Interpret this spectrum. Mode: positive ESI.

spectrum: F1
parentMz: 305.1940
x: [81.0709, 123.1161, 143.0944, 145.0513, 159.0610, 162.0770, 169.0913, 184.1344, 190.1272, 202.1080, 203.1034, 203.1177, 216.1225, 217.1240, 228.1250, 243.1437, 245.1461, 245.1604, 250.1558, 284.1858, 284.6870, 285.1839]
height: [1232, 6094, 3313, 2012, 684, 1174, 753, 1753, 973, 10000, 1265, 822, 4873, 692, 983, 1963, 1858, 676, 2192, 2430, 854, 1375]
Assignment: By mass alone: 81.0709 C6H9+. No confident formula. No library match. Elutes at 776 s.

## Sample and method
Organism or sample type: Aspergillus sydowii
Instrument: TripleTOF 5600
Method: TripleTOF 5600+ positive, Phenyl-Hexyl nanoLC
Material: culture supernatant
Treatment: 1 M NaCl (optimal)
Strain: EXF-12860
Time: 4 days
Data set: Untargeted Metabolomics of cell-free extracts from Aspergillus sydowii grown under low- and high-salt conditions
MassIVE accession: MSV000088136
